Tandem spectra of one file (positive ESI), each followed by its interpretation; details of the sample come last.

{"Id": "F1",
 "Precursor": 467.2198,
 "ions": [[145.099,19],[147.115,100],[171.135,78],[187.146,25],[287.159,27,"C16H24NaO3+"],[347.179,54,"C18H28NaO5+"],[407.199,100,"C20H32NaO7+"],[408.203,28],[409.179,28,"C19H30NaO8+"],[467.220,83,"precursor"]]}
Result: C22H36NaO9+; most likely C22H36O9 as [M+Na]+. No structure assigned. Elutes at 6.1 min.

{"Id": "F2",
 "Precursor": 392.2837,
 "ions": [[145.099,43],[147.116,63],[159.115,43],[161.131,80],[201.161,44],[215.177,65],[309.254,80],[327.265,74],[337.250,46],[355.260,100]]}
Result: Likely 12-Ketolithocholic acid, CC(CCC(=O)O)C1CCC2C3CCC4CC(O)CCC4(C)C3CC(=O)C12C or a close isomer (C24H38O4, [M+H]+). Class: Steroids and steroid derivatives. What was isolated is the M+1 isotope of that ion. Elutes at 6.0 min.

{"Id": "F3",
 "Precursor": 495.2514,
 "ions": [[133.100,21],[175.146,40],[315.190,42,"C18H28NaO3+"],[375.210,65,"C20H32NaO5+"],[376.213,17],[377.189,22,"C19H30NaO6+"],[435.230,100,"C22H36NaO7+"],[436.235,28],[437.210,39,"C21H34NaO8+"],[495.252,96,"precursor"]]}
Result: Best ion formula, uncertain: C24H40NaO9+. This scan alone may not settle the call. Elutes at 6.6 min.

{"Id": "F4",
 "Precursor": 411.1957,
 "ions": [[93.069,19],[107.084,34],[121.100,15],[149.131,100],[150.135,16],[291.154,25,"C15H24NaO4+"],[349.195,9,"C18H30NaO5+"],[351.175,70,"C17H28NaO6+"],[352.178,14],[411.195,39,"precursor"]]}
Result: C19H32NaO8+; most likely C19H32O8 as [M+Na]+. No structure assigned. Elutes at 6.4 min.

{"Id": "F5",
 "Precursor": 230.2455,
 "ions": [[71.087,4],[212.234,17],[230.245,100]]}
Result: Best ion formula, uncertain: C14H32NO+. This scan alone may not settle the call. Elutes at 6.1 min.

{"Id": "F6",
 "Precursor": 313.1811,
 "ions": [[91.053,100,"C7H7+"],[95.082,6],[105.070,13,"C8H9+"],[107.048,10,"C7H7O+"],[109.098,7],[131.083,8],[149.095,5,"C10H13O+"],[159.011,8,"C6H7O3S+"],[171.010,24,"C7H7O3S+"],[313.183,5,"precursor"]]}
Result: [M+H]+ of C17H28O3S; a weak lead is 4-undecylbenzenesulfonic acid, CCCCCCCCCCCc1ccc(S(=O)(=O)O)cc1 or something close to it. Class: Benzene and substituted derivatives. Elutes at 6.5 min.
Structure candidates for C17H28O3S [M+H]+, most likely first: 4-undecylbenzenesulfonic acid, CCCCCCCCCCCc1ccc(S(=O)(=O)O)cc1 (0.70); something else (0.30)

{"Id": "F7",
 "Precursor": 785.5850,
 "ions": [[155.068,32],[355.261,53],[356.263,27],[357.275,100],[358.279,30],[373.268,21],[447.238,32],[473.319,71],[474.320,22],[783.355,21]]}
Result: Best ion formula, uncertain: C48H81O8+. This scan alone may not settle the call. Elutes at 6.6 min.

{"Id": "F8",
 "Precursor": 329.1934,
 "ions": [[79.053,38,"C6H7+"],[81.069,16,"C6H9+"],[91.053,16,"C7H7+"],[93.069,75,"C7H9+"],[95.084,10,"C7H11+"],[105.069,7,"C8H9+"],[107.084,100,"C8H11+"],[108.088,13],[121.100,32,"C9H13+"],[149.131,98,"C11H17+"]]}
Result: C17H29O6+; most likely C17H28O6 as [M+H]+. No structure assigned. Class: Carboxylic acids and derivatives. Elutes at 6.4 min.

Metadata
Organism: Homo sapiens
Mass spectrometer: maXis
Study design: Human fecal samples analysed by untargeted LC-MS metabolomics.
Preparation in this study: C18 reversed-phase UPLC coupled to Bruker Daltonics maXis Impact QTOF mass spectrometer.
Material: feces
Method: C18 reversed-phase UPLC, Bruker maXis Impact QTOF
Data set: ONR - Human- QTOF
Keywords: human, fecal
